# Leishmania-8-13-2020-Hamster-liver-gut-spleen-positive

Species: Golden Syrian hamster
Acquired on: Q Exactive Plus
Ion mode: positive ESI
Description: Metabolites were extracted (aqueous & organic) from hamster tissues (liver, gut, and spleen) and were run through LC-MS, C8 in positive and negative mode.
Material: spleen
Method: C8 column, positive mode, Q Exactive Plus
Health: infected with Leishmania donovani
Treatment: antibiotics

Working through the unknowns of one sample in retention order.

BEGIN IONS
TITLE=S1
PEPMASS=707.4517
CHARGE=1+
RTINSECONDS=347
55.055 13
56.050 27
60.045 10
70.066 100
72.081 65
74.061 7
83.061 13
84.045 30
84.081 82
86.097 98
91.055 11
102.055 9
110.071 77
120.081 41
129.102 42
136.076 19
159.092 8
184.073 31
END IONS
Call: Small ions: 159.092 C10H11N2+, 120.081 C8H10N+, 110.071 C5H8N3+, 102.055 C4H8NO2+, 91.055 C7H7+, 86.097 C5H12N+, 84.081 C5H10N+, 84.045 C4H6NO+, 83.061 C4H7N2+, 74.061 C3H8NO+, 72.081 C4H10N+, 70.066 C4H8N+, 60.045 C2H6NO+, 56.050 C3H6N+, 55.055 C4H7+. Possible markers: 120.081 (phenylalanine immonium), 110.071 (histidine immonium), 84.081 (lysine or pipecolate immonium).

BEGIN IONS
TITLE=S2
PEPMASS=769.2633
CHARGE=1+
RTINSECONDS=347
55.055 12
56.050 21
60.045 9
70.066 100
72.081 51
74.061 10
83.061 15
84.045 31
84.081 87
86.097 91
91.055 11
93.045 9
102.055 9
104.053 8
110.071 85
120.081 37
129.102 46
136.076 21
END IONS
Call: Small ions: 120.081 C8H10N+, 110.071 C5H8N3+, 102.055 C4H8NO2+, 93.045 C5H5N2+, 91.055 C7H7+, 86.097 C5H12N+, 84.081 C5H10N+, 84.045 C4H6NO+, 83.061 C4H7N2+, 74.061 C3H8NO+, 72.081 C4H10N+, 70.066 C4H8N+, 60.045 C2H6NO+, 56.050 C3H6N+, 55.055 C4H7+. Possible markers: 120.081 (phenylalanine immonium), 110.071 (histidine immonium), 84.081 (lysine or pipecolate immonium).

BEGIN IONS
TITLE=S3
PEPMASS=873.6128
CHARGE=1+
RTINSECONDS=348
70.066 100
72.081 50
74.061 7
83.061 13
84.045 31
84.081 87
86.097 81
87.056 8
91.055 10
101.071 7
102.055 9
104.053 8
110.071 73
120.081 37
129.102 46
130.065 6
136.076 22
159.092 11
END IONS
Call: Small ions: 159.092 C10H11N2+, 130.065 C9H8N+, 120.081 C8H10N+, 110.071 C5H8N3+, 102.055 C4H8NO2+, 101.071 C4H9N2O+, 91.055 C7H7+, 87.056 C3H7N2O+, 86.097 C5H12N+, 84.081 C5H10N+, 84.045 C4H6NO+, 83.061 C4H7N2+, 74.061 C3H8NO+, 72.081 C4H10N+, 70.066 C4H8N+. Possible markers: 120.081 (phenylalanine immonium), 110.071 (histidine immonium), 84.081 (lysine or pipecolate immonium).

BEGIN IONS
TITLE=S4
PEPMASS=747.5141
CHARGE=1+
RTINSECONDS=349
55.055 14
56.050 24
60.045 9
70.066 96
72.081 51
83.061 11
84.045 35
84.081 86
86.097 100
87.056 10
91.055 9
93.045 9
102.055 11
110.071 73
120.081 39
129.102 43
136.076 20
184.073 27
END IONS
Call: Small ions: 120.081 C8H10N+, 110.071 C5H8N3+, 102.055 C4H8NO2+, 93.045 C5H5N2+, 91.055 C7H7+, 87.056 C3H7N2O+, 86.097 C5H12N+, 84.081 C5H10N+, 84.045 C4H6NO+, 83.061 C4H7N2+, 72.081 C4H10N+, 70.066 C4H8N+, 60.045 C2H6NO+, 56.050 C3H6N+, 55.055 C4H7+. Possible markers: 120.081 (phenylalanine immonium), 110.071 (histidine immonium), 84.081 (lysine or pipecolate immonium). Formula candidates: C42H71N2O9+ (92% of fragment height).

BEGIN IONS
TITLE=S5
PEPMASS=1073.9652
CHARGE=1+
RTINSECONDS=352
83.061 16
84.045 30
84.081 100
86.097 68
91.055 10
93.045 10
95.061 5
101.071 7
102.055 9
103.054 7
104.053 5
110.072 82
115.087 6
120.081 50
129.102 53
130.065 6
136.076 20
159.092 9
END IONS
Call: Small ions: 159.092 C10H11N2+, 130.065 C9H8N+, 120.081 C8H10N+, 115.087 C5H11N2O+, 110.072 C5H8N3+, 103.054 C8H7+, 102.055 C4H8NO2+, 101.071 C4H9N2O+, 95.061 C5H7N2+, 93.045 C5H5N2+, 91.055 C7H7+, 86.097 C5H12N+, 84.081 C5H10N+, 84.045 C4H6NO+, 83.061 C4H7N2+. Possible markers: 120.081 (phenylalanine immonium), 110.072 (histidine immonium), 84.081 (lysine or pipecolate immonium).

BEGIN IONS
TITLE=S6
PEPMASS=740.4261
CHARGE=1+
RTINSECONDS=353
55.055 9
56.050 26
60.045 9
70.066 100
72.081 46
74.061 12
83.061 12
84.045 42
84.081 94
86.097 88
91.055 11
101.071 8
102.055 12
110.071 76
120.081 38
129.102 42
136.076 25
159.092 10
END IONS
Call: Small ions: 159.092 C10H11N2+, 120.081 C8H10N+, 110.071 C5H8N3+, 102.055 C4H8NO2+, 101.071 C4H9N2O+, 91.055 C7H7+, 86.097 C5H12N+, 84.081 C5H10N+, 84.045 C4H6NO+, 83.061 C4H7N2+, 74.061 C3H8NO+, 72.081 C4H10N+, 70.066 C4H8N+, 60.045 C2H6NO+, 56.050 C3H6N+, 55.055 C4H7+. Possible markers: 120.081 (phenylalanine immonium), 110.071 (histidine immonium), 86.097 (leucine or isoleucine immonium).

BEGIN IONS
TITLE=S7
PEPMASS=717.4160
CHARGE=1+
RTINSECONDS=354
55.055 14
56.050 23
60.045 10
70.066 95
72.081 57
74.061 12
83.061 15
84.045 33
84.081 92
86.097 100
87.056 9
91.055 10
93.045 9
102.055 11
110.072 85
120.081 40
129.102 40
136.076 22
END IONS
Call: Small ions: 120.081 C8H10N+, 110.072 C5H8N3+, 102.055 C4H8NO2+, 93.045 C5H5N2+, 91.055 C7H7+, 87.056 C3H7N2O+, 86.097 C5H12N+, 84.081 C5H10N+, 84.045 C4H6NO+, 83.061 C4H7N2+, 74.061 C3H8NO+, 72.081 C4H10N+, 70.066 C4H8N+, 60.045 C2H6NO+, 56.050 C3H6N+, 55.055 C4H7+. Possible markers: 120.081 (phenylalanine immonium), 110.072 (histidine immonium), 84.081 (lysine or pipecolate immonium).

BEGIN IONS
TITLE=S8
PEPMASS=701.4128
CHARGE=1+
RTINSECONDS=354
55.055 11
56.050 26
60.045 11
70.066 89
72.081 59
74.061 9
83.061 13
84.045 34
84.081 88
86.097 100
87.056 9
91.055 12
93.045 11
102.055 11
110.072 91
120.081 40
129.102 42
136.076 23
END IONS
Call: Small ions: 120.081 C8H10N+, 110.072 C5H8N3+, 102.055 C4H8NO2+, 93.045 C5H5N2+, 91.055 C7H7+, 87.056 C3H7N2O+, 86.097 C5H12N+, 84.081 C5H10N+, 84.045 C4H6NO+, 83.061 C4H7N2+, 74.061 C3H8NO+, 72.081 C4H10N+, 70.066 C4H8N+, 60.045 C2H6NO+, 56.050 C3H6N+, 55.055 C4H7+. Possible markers: 120.081 (phenylalanine immonium), 110.072 (histidine immonium), 84.081 (lysine or pipecolate immonium).

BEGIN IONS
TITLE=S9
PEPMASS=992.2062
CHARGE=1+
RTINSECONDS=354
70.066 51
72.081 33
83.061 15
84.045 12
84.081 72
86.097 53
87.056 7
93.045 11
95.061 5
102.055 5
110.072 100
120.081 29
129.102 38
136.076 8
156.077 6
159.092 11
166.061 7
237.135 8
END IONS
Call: Small ions: 159.092 C10H11N2+, 156.077 C6H10N3O2+, 120.081 C8H10N+, 110.072 C5H8N3+, 102.055 C4H8NO2+, 95.061 C5H7N2+, 93.045 C5H5N2+, 87.056 C3H7N2O+, 86.097 C5H12N+, 84.081 C5H10N+, 84.045 C4H6NO+, 83.061 C4H7N2+, 72.081 C4H10N+, 70.066 C4H8N+. Possible markers: 120.081 (phenylalanine immonium), 110.072 (histidine immonium), 86.097 (leucine or isoleucine immonium).

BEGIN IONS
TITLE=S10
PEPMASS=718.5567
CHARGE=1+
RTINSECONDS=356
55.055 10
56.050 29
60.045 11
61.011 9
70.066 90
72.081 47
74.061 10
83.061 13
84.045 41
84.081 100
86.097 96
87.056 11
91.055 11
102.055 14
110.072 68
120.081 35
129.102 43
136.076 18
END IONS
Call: Small ions: 120.081 C8H10N+, 110.072 C5H8N3+, 102.055 C4H8NO2+, 91.055 C7H7+, 87.056 C3H7N2O+, 86.097 C5H12N+, 84.081 C5H10N+, 84.045 C4H6NO+, 83.061 C4H7N2+, 74.061 C3H8NO+, 72.081 C4H10N+, 70.066 C4H8N+, 60.045 C2H6NO+, 56.050 C3H6N+, 55.055 C4H7+. Possible markers: 120.081 (phenylalanine immonium), 110.072 (histidine immonium), 84.081 (lysine or pipecolate immonium). Formula candidates: C38H76N3O9+ (94% of fragment height).

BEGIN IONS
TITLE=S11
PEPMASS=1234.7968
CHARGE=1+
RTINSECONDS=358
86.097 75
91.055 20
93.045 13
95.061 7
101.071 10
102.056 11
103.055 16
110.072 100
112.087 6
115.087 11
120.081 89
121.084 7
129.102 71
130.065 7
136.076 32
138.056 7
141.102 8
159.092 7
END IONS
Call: Small ions: 159.092 C10H11N2+, 138.056 C7H8NO2+, 130.065 C9H8N+, 120.081 C8H10N+, 115.087 C5H11N2O+, 112.087 C5H10N3+, 110.072 C5H8N3+, 103.055 C8H7+, 102.056 C4H8NO2+, 101.071 C4H9N2O+, 95.061 C5H7N2+, 93.045 C5H5N2+, 91.055 C7H7+, 86.097 C5H12N+. Possible markers: 120.081 (phenylalanine immonium), 110.072 (histidine immonium), 91.055 (benzyl or tropylium).

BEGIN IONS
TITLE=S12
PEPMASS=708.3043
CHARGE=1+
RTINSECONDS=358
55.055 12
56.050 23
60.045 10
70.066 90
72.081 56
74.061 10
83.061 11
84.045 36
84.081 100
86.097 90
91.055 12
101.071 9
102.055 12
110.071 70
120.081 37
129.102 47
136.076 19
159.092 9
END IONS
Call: Small ions: 159.092 C10H11N2+, 120.081 C8H10N+, 110.071 C5H8N3+, 102.055 C4H8NO2+, 101.071 C4H9N2O+, 91.055 C7H7+, 86.097 C5H12N+, 84.081 C5H10N+, 84.045 C4H6NO+, 83.061 C4H7N2+, 74.061 C3H8NO+, 72.081 C4H10N+, 70.066 C4H8N+, 60.045 C2H6NO+, 56.050 C3H6N+, 55.055 C4H7+. Possible markers: 120.081 (phenylalanine immonium), 110.071 (histidine immonium), 86.097 (leucine or isoleucine immonium).

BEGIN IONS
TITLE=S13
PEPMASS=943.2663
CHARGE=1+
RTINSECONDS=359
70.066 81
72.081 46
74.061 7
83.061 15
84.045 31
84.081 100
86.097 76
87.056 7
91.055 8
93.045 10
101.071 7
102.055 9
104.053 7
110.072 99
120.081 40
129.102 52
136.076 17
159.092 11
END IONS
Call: Small ions: 159.092 C10H11N2+, 120.081 C8H10N+, 110.072 C5H8N3+, 102.055 C4H8NO2+, 101.071 C4H9N2O+, 93.045 C5H5N2+, 91.055 C7H7+, 87.056 C3H7N2O+, 86.097 C5H12N+, 84.081 C5H10N+, 84.045 C4H6NO+, 83.061 C4H7N2+, 74.061 C3H8NO+, 72.081 C4H10N+, 70.066 C4H8N+. Possible markers: 120.081 (phenylalanine immonium), 110.072 (histidine immonium), 86.097 (leucine or isoleucine immonium).

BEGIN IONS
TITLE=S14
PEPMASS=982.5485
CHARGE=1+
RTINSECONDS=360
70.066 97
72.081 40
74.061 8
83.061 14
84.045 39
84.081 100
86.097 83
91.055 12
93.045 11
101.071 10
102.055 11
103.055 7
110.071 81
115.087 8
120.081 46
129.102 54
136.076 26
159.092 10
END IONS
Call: Small ions: 159.092 C10H11N2+, 120.081 C8H10N+, 115.087 C5H11N2O+, 110.071 C5H8N3+, 103.055 C8H7+, 102.055 C4H8NO2+, 101.071 C4H9N2O+, 93.045 C5H5N2+, 91.055 C7H7+, 86.097 C5H12N+, 84.081 C5H10N+, 84.045 C4H6NO+, 83.061 C4H7N2+, 74.061 C3H8NO+, 72.081 C4H10N+, 70.066 C4H8N+. Possible markers: 120.081 (phenylalanine immonium), 110.071 (histidine immonium), 86.097 (leucine or isoleucine immonium).

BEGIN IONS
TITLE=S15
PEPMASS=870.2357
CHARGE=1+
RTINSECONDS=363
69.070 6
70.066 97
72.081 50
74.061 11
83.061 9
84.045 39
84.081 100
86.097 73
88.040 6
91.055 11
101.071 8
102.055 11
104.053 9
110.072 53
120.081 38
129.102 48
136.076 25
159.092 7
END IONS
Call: Small ions: 159.092 C10H11N2+, 120.081 C8H10N+, 110.072 C5H8N3+, 102.055 C4H8NO2+, 101.071 C4H9N2O+, 91.055 C7H7+, 88.040 C3H6NO2+, 86.097 C5H12N+, 84.081 C5H10N+, 84.045 C4H6NO+, 83.061 C4H7N2+, 74.061 C3H8NO+, 72.081 C4H10N+, 70.066 C4H8N+, 69.070 C5H9+. Possible markers: 120.081 (phenylalanine immonium), 110.072 (histidine immonium), 86.097 (leucine or isoleucine immonium).

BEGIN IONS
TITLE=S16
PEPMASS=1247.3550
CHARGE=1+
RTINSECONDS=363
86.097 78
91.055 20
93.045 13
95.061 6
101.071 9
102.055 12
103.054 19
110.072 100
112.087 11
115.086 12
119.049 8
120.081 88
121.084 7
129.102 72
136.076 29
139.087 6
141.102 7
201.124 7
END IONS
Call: Small ions: 120.081 C8H10N+, 115.086 C5H11N2O+, 112.087 C5H10N3+, 110.072 C5H8N3+, 103.054 C8H7+, 102.055 C4H8NO2+, 101.071 C4H9N2O+, 95.061 C5H7N2+, 93.045 C5H5N2+, 91.055 C7H7+, 86.097 C5H12N+. Possible markers: 120.081 (phenylalanine immonium), 110.072 (histidine immonium), 91.055 (benzyl or tropylium).

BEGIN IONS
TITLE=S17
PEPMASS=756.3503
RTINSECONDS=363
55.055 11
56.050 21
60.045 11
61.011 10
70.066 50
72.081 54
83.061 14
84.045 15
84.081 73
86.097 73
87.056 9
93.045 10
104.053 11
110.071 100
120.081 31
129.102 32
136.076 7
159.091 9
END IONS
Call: Small ions: 159.091 C10H11N2+, 120.081 C8H10N+, 110.071 C5H8N3+, 93.045 C5H5N2+, 87.056 C3H7N2O+, 86.097 C5H12N+, 84.081 C5H10N+, 84.045 C4H6NO+, 83.061 C4H7N2+, 72.081 C4H10N+, 70.066 C4H8N+, 60.045 C2H6NO+, 56.050 C3H6N+, 55.055 C4H7+. Possible markers: 120.081 (phenylalanine immonium), 110.071 (histidine immonium), 86.097 (leucine or isoleucine immonium). Formula candidates: C43H54N3O5S2+ (100% of fragment height).

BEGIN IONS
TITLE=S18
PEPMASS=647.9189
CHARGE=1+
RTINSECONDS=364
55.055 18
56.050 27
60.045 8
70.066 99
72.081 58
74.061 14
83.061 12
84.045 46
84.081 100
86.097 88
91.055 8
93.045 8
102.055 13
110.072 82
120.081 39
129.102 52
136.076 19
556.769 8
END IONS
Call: Small ions: 120.081 C8H10N+, 110.072 C5H8N3+, 102.055 C4H8NO2+, 93.045 C5H5N2+, 91.055 C7H7+, 86.097 C5H12N+, 84.081 C5H10N+, 84.045 C4H6NO+, 83.061 C4H7N2+, 74.061 C3H8NO+, 72.081 C4H10N+, 70.066 C4H8N+, 60.045 C2H6NO+, 56.050 C3H6N+, 55.055 C4H7+. Possible markers: 120.081 (phenylalanine immonium), 110.072 (histidine immonium), 86.097 (leucine or isoleucine immonium).

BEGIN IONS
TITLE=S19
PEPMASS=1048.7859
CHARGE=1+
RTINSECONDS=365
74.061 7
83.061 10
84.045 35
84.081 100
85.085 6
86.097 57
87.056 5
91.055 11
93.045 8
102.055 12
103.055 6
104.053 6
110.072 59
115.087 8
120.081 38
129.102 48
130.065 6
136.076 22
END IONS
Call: Small ions: 130.065 C9H8N+, 120.081 C8H10N+, 115.087 C5H11N2O+, 110.072 C5H8N3+, 103.055 C8H7+, 102.055 C4H8NO2+, 93.045 C5H5N2+, 91.055 C7H7+, 87.056 C3H7N2O+, 86.097 C5H12N+, 84.081 C5H10N+, 84.045 C4H6NO+, 83.061 C4H7N2+, 74.061 C3H8NO+. Possible markers: 120.081 (phenylalanine immonium), 110.072 (histidine immonium), 86.097 (leucine or isoleucine immonium).

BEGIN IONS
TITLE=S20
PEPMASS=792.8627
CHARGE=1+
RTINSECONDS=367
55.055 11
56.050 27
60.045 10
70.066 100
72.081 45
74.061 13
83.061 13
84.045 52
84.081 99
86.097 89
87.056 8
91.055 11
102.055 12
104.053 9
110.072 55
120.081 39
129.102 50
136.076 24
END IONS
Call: Small ions: 120.081 C8H10N+, 110.072 C5H8N3+, 102.055 C4H8NO2+, 91.055 C7H7+, 87.056 C3H7N2O+, 86.097 C5H12N+, 84.081 C5H10N+, 84.045 C4H6NO+, 83.061 C4H7N2+, 74.061 C3H8NO+, 72.081 C4H10N+, 70.066 C4H8N+, 60.045 C2H6NO+, 56.050 C3H6N+, 55.055 C4H7+. Possible markers: 120.081 (phenylalanine immonium), 110.072 (histidine immonium), 86.097 (leucine or isoleucine immonium).

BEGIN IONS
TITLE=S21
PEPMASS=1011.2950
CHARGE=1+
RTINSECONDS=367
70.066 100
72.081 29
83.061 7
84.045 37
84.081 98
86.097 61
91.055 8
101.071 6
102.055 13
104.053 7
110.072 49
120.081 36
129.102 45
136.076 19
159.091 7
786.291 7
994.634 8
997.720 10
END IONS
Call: Small ions: 159.091 C10H11N2+, 120.081 C8H10N+, 110.072 C5H8N3+, 102.055 C4H8NO2+, 101.071 C4H9N2O+, 91.055 C7H7+, 86.097 C5H12N+, 84.081 C5H10N+, 84.045 C4H6NO+, 83.061 C4H7N2+, 72.081 C4H10N+, 70.066 C4H8N+. Possible markers: 120.081 (phenylalanine immonium), 110.072 (histidine immonium), 86.097 (leucine or isoleucine immonium).

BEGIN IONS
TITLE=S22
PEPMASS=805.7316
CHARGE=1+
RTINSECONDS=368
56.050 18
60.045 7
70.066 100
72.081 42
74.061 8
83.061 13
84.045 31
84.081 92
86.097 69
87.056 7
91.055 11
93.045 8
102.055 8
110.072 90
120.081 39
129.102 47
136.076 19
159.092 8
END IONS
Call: Small ions: 159.092 C10H11N2+, 120.081 C8H10N+, 110.072 C5H8N3+, 102.055 C4H8NO2+, 93.045 C5H5N2+, 91.055 C7H7+, 87.056 C3H7N2O+, 86.097 C5H12N+, 84.081 C5H10N+, 84.045 C4H6NO+, 83.061 C4H7N2+, 74.061 C3H8NO+, 72.081 C4H10N+, 70.066 C4H8N+, 60.045 C2H6NO+, 56.050 C3H6N+. Possible markers: 120.081 (phenylalanine immonium), 110.072 (histidine immonium), 86.097 (leucine or isoleucine immonium).

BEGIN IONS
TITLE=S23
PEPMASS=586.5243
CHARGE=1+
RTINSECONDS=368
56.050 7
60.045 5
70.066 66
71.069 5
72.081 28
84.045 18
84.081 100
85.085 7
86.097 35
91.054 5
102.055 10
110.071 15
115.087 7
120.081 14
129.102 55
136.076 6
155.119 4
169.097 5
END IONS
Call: Small ions: 120.081 C8H10N+, 115.087 C5H11N2O+, 110.071 C5H8N3+, 102.055 C4H8NO2+, 86.097 C5H12N+, 84.081 C5H10N+, 84.045 C4H6NO+, 72.081 C4H10N+, 70.066 C4H8N+, 56.050 C3H6N+. Possible markers: 110.071 (histidine immonium), 86.097 (leucine or isoleucine immonium), 84.081 (lysine or pipecolate immonium).

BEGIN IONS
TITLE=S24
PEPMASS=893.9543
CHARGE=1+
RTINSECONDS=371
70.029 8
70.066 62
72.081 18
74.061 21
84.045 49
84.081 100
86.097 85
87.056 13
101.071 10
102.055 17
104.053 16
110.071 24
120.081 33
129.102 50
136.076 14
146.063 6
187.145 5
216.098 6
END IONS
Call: Small ions: 120.081 C8H10N+, 110.071 C5H8N3+, 102.055 C4H8NO2+, 101.071 C4H9N2O+, 87.056 C3H7N2O+, 86.097 C5H12N+, 84.081 C5H10N+, 84.045 C4H6NO+, 74.061 C3H8NO+, 72.081 C4H10N+, 70.066 C4H8N+, 70.029 C3H4NO+. Possible markers: 120.081 (phenylalanine immonium), 110.071 (histidine immonium), 86.097 (leucine or isoleucine immonium).
